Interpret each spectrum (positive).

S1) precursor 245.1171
102.0405 [3.5] | 129.0680 [4.3] | 131.0489 [23.9] (C9H7O+ (loss of C6H10O2)) | 132.0539 [4.4] | 149.0625 [4.3] | 155.0221 [3.5] | 177.0609 [5.5] | 178.0552 [4.1] | 182.0357 [4.7] | 187.0398 [5.2] (C11H7O3+ (loss of C4H10)) | 189.0546 [80.1] (C11H9O3+ (loss of C4H8)) | 190.0541 [5.5] | 203.0822 [5.6] | 213.0910 [5.5] (C14H13O2+ (loss of CH4O)) | 215.0682 [4.0] | 219.0740 [6.2] | 231.0867 [3.9] | 245.1174 [100.0] (C15H17O3+ precursor)
Annotation: Tentatively Osthole, COc1ccc2ccc(=O)oc2c1CC=C(C)C (C15H16O3, [M+H]+). Class: Coumarins and derivatives. RT = 7.8 min.
Possible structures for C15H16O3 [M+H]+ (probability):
- Osthole, COc1ccc2ccc(=O)oc2c1CC=C(C)C (0.57)
- 7-methoxy-8-pent-2-enylchromen-2-one, CCC=CCc1c(OC)ccc2ccc(=O)oc12 (0.04)
- other (0.39)

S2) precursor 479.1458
177.0556 [4.1] (C10H9O3+) | 229.0895 [6.7] | 236.1436 [6.3] | 237.1519 [4.2] | 248.0558 [4.8] | 251.0685 [100.0] (C14H12NaO3+) | 252.0726 [17.6] | 266.0751 [4.7] | 269.0806 [18.3] (C16H13O4+) | 353.1399 [6.8] (C21H21O5+ (loss of C7H3NaO)) | 355.2877 [14.4] | 363.1084 [5.9] | 371.1233 [5.3] | 439.7456 [4.2] | 463.2839 [9.6] | 476.3767 [12.0] | 477.2274 [6.1] | 477.3169 [7.0]
Annotation: Best ion formula, uncertain: C28H24NaO6+. A better scan would help confirm this. RT = 7.8 min

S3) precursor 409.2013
121.0650 [9.2] (C8H9O+) | 153.0198 [3.6] | 177.0185 [84.1] (C9H5O4+) | 178.0211 [9.3] | 195.0296 [14.4] (C9H7O5+) | 196.0341 [3.1] | 229.0899 [2.4] | 233.0809 [40.7] (C13H13O4+ (loss of C12H16O)) | 234.0861 [7.1] | 297.0761 [55.5] (C17H13O5+ (loss of C8H16)) | 298.0800 [12.2] | 351.1249 [2.0] | 353.0811 [2.5] | 353.1394 [100.0] (C21H21O5+ (loss of C4H8)) | 354.1435 [17.7] | 355.1491 [3.1] | 407.1918 [3.3] | 409.2041 [9.6] (C25H29O5+ precursor)
Annotation: [M+H]+ of C25H28O5, probably 6,8-Diprenylnaringenin, CC(C)=CCc1c(O)c(CC=C(C)C)c2c(c1O)C(=O)CC(c1ccc(O)cc1)O2. Class: Flavonoids. RT = 7.8 min.
Possible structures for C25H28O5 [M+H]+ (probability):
- 6,8-Diprenylnaringenin, CC(C)=CCc1c(O)c(CC=C(C)C)c2c(c1O)C(=O)CC(c1ccc(O)cc1)O2 (0.71)
- CC(C)=CCc1c(O)c(CC=C(C)C)c2c(c1O)C(=O)C(c1ccc(O)cc1)CO2 (0.06)
- other (0.23)

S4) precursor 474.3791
81.0683 [2.3] | 111.1150 [2.2] | 123.0428 [3.3] | 135.1187 [2.5] | 146.1202 [2.3] | 175.1123 [2.2] | 190.1718 [2.1] | 229.0880 [2.9] | 236.1487 [55.6] (C10H22NO5+) | 237.1460 [4.2] | 251.0686 [9.3] | 285.1799 [3.1] | 339.2143 [3.3] | 448.1446 [2.5] | 456.3656 [9.8] | 457.3751 [9.7] | 472.3366 [4.1] | 474.3800 [100.0] (C26H52NO6+ precursor)
Annotation: Best ion formula, uncertain: C26H52NO6+. RT = 7.8 min

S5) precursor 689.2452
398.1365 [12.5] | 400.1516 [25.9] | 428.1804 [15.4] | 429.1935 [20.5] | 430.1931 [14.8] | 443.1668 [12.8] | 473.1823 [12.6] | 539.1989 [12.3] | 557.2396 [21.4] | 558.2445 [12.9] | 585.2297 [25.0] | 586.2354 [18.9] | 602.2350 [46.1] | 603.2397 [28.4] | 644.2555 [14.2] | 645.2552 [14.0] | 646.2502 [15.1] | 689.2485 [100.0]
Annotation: Precursor loses CO2 to 645.2552. Formula: undetermined. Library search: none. RT = 7.8 min

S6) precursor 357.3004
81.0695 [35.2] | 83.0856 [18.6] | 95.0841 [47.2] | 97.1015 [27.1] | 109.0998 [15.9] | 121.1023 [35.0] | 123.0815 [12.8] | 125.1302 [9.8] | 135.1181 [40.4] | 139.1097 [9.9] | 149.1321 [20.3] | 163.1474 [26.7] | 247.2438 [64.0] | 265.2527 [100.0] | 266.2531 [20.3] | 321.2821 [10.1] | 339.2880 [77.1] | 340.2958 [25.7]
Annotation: The ion is C21H41O4+. A better scan would help confirm this. RT = 7.9 min

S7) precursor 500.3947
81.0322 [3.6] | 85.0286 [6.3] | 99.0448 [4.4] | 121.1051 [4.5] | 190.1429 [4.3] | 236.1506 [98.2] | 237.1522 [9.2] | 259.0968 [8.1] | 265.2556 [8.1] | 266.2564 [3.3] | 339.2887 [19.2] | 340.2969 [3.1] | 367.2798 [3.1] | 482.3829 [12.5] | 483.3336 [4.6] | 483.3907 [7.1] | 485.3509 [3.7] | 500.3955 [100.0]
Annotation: C28H54NO6+; most likely C28H53NO6 as [M+H]+. No structure assigned. RT = 7.9 min

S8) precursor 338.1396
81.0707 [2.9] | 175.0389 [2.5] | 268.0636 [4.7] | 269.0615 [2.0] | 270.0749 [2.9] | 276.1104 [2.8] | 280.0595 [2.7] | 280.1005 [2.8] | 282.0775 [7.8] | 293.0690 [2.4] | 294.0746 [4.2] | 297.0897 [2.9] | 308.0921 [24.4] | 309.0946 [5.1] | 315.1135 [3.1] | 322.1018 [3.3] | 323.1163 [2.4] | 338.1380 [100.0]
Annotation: Best ion formula, uncertain: C20H20NO4+. RT = 7.9 min

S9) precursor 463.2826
81.0702 [4.2] (C6H9+) | 95.0860 [4.4] (C7H11+) | 109.1012 [2.2] | 127.0149 [4.2] (C2H8O4P+) | 155.0097 [2.8] | 183.0414 [10.8] (C5H12O5P+) | 201.0533 [4.6] (C5H14O6P+) | 263.2374 [2.5] | 337.2742 [100.0] (C21H37O3+ (loss of C2H7O4P)) | 338.2775 [20.8] | 339.2817 [3.4]
Annotation: Tentatively CCCCCC=CCC=CCCCCCCCC(=O)OCC(O)COP(=O)(O)OCC or a related isomer (C23H43O7P, [M+H]+). Class: Glycerophospholipids. RT = 7.9 min.
Possible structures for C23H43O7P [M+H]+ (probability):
- CCCCCC=CCC=CCCCCCCCC(=O)OCC(O)COP(=O)(O)OCC (0.41)
- CCCCCC=CCC=CCCCCCCCC(=O)OC(CO)COP(=O)(O)OCC (in silico) (0.05)
- other (0.54)

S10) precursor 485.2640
81.0693 [3.4] (C6H9+) | 83.0856 [1.4] (C6H11+) | 93.0708 [0.9] | 95.0858 [2.2] (C7H11+) | 97.1028 [1.9] | 107.0881 [1.4] | 109.1030 [1.4] | 123.1175 [1.6] (C9H15+) | 133.1019 [1.7] (C10H13+) | 137.1317 [1.1] | 148.9975 [33.8] (C2H7NaO4P+) | 182.9728 [1.1] | 259.0968 [3.1] | 337.2752 [13.6] (C21H37O3+ (loss of C2H6NaO4P)) | 338.2768 [3.5] | 359.2617 [2.2] | 482.7546 [1.0] | 485.2648 [100.0] (C23H43NaO7P+ precursor)
Annotation: Tentatively CCCCCC=CCC=CCCCCCCCC(=O)OCC(O)COP(=O)(O)OCC or a related isomer (C23H43O7P, [M+Na]+). Class: Glycerophospholipids. RT = 7.9 min.
Possible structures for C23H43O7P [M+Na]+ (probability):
- CCCCCC=CCC=CCCCCCCCC(=O)OCC(O)COP(=O)(O)OCC (0.35)
- CCCCCC=CCC=CCCCCCCCC(=O)OCC(O)COP(=O)(OC)OC (in silico) (0.07)
- other (0.58)

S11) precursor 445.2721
97.1016 [3.0] | 98.9842 [10.1] (H4O4P+) | 127.0170 [2.4] | 155.0106 [36.2] (C3H8O5P+) | 156.0137 [3.0] | 183.0419 [100.0] (C5H12O5P+) | 184.0469 [5.9] | 187.1512 [2.6] | 243.0608 [2.1] | 245.2299 [2.1] | 263.2334 [4.5] | 422.1374 [2.0] | 443.3147 [3.5]
Annotation: Best ion formula, uncertain: C23H42O6P+. Another ion of the same compound would help confirm this. RT = 8.0 min

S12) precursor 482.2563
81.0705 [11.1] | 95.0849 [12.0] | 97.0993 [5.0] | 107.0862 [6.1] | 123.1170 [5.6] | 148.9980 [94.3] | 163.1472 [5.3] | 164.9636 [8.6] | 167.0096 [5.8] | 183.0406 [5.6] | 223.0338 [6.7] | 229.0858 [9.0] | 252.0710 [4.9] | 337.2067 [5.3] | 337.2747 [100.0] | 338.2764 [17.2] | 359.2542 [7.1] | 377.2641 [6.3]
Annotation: Small ions: 123.1170 C9H15+, 107.0862 C8H11+, 81.0705 C6H9+. Formula: undetermined. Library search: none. RT = 8.0 min

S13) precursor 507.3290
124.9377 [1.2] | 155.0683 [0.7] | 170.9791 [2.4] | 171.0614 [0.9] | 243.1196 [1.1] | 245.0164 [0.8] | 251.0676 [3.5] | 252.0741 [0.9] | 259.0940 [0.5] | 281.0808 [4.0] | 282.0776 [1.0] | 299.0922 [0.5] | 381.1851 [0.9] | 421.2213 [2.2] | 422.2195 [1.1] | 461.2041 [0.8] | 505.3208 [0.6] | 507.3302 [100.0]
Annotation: Best ion formula, uncertain: C27H48NaO7+. Another ion of the same compound would help confirm this. RT = 8.1 min

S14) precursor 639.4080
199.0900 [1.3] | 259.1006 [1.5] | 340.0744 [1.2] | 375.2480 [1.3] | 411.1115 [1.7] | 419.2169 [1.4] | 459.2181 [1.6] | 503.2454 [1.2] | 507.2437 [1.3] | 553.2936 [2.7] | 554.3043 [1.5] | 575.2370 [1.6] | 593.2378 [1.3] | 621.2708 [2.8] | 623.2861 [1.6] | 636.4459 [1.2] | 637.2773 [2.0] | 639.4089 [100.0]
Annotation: Best ion formula, uncertain: C33H60NaO10+. Another ion of the same compound would help confirm this. RT = 8.1 min

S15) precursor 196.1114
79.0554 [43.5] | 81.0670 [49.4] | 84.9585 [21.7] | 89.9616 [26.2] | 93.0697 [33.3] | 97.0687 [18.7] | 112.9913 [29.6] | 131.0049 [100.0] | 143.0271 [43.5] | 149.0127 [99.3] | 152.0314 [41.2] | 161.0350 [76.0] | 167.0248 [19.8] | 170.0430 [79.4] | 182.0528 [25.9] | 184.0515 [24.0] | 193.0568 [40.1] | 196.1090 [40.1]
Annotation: Small ions: 93.0697 C7H9+. Formula: undetermined. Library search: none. RT = 8.1 min

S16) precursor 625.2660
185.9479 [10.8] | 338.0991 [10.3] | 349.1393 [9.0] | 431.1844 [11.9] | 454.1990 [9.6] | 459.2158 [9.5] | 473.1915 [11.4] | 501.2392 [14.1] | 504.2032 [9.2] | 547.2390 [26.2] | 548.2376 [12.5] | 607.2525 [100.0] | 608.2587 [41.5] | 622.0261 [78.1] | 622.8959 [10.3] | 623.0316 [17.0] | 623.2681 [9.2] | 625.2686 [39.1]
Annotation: Best ion formula, uncertain: C35H37N4O7+. RT = 8.1 min

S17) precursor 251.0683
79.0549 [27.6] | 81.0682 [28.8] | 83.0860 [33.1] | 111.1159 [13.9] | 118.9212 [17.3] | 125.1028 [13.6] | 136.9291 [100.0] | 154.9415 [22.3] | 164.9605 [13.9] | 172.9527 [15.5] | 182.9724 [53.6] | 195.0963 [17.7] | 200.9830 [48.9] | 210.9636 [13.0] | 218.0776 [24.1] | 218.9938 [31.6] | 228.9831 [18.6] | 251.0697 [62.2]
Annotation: Small ions: 83.0860 C6H11+, 79.0549 C6H7+. Formula: undetermined. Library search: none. RT = 8.1 min

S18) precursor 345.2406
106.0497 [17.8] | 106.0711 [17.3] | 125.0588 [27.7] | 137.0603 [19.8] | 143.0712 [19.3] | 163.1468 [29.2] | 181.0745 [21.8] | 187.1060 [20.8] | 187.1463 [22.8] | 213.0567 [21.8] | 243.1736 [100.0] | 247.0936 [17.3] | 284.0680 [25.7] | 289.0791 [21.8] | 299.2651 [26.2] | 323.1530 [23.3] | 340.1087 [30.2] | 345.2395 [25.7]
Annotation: Best ion formula, uncertain: C20H34NaO3+. A better scan would help confirm this. Some main peaks are unassigned, so the spectrum may be mixed. RT = 8.1 min

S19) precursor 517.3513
123.0434 [5.7] (C7H7O2+) | 133.0825 [4.5] | 143.0753 [5.1] | 200.9981 [5.1] | 217.0560 [9.5] | 227.0688 [5.5] | 229.0861 [7.1] (C14H13O3+) | 230.0527 [6.1] | 232.1335 [7.7] | 244.0863 [5.3] | 259.0969 [63.5] (C15H15O4+) | 260.1015 [14.9] | 399.0676 [5.2] | 477.3251 [7.2] | 493.2071 [5.2] | 504.2459 [4.9] | 515.3240 [9.9] | 517.3523 [100.0] (C31H49O6+ precursor)
Annotation: Best ion formula, uncertain: C31H49O6+. A better scan would help confirm this. RT = 8.1 min

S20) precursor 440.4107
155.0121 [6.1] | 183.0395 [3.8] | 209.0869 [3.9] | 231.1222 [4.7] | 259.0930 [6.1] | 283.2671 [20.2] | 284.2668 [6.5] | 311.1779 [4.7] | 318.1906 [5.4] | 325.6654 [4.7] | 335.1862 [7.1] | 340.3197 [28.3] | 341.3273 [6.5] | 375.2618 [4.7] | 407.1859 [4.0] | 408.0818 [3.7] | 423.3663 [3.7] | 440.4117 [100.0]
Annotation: Best ion formula, uncertain: C27H54NO3+. RT = 8.2 min

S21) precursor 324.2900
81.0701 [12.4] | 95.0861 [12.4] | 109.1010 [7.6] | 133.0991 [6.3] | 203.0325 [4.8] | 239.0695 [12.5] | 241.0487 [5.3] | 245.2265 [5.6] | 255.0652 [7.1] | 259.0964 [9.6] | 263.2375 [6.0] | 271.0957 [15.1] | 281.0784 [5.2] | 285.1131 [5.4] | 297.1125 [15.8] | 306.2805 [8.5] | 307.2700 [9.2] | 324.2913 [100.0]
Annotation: The ion is C20H38NO2+. A better scan would help confirm this. RT = 8.2 min

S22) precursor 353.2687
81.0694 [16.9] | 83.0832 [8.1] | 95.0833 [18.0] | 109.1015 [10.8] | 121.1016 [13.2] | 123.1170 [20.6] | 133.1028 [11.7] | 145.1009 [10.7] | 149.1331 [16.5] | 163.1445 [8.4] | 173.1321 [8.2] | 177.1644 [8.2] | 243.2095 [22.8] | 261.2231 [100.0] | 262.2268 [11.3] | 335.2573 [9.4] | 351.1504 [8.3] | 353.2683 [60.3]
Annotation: The ion is C21H37O4+. A better scan would help confirm this. RT = 8.2 min

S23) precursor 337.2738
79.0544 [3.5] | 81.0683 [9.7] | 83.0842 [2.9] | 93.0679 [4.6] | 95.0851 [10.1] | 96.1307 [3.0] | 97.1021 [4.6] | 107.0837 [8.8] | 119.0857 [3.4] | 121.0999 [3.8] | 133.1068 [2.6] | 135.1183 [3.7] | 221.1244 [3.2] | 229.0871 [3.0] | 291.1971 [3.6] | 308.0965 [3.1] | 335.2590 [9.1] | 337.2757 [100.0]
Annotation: The ion is C21H37O3+. RT = 8.2 min

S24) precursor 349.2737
93.0691 [1.1] | 109.0643 [1.7] | 121.1064 [1.2] | 123.0795 [13.1] | 123.1147 [2.2] | 124.0826 [1.1] | 133.1018 [1.4] | 177.1586 [1.2] | 179.1434 [43.6] (C12H19O+ (loss of C10H18O2)) | 180.1461 [3.8] | 193.1590 [2.5] (C13H21O+ (loss of C9H16O2)) | 233.1874 [1.0] | 261.2193 [3.2] | 293.2139 [7.9] | 294.2124 [1.7] | 331.2628 [2.5] (C22H35O2+ (loss of H2O)) | 347.2589 [4.9] | 349.2740 [100.0] (C22H37O3+ precursor)
Annotation: The ion is C22H37O3+. A better scan would help confirm this. RT = 8.2 min.
Possible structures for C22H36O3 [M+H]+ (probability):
- CCCC=Cc1oc(CCCCCCCCCCC(=O)O)c(C)c1C (0.15)
- 12,15-Epoxy-13,14-dimethyleicosa-10,12,14-trienoic acid, CCCCCc1oc(C=CCCCCCCCCC(=O)O)c(C)c1C (0.12)
- other (0.73)

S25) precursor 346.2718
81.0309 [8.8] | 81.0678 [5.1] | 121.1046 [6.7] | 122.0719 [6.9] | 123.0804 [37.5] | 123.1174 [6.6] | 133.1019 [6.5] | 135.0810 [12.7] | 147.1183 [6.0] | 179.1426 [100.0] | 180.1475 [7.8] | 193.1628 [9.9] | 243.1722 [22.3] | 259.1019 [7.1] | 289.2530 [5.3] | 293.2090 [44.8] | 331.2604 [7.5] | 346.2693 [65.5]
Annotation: Small ions: 135.0810 C9H11O+, 133.1019 C10H13+, 123.1174 C9H15+, 123.0804 C8H11O+. Formula: undetermined. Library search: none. RT = 8.2 min

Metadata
Organism: Citrus sinensis
Acquired on: maXis 4G
Study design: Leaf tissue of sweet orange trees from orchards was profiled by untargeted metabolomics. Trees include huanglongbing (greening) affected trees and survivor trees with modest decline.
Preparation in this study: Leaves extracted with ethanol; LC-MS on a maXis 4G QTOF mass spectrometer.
Material: leaf
Method: maXis 4G LC-MS
Extract: ethanol
Project: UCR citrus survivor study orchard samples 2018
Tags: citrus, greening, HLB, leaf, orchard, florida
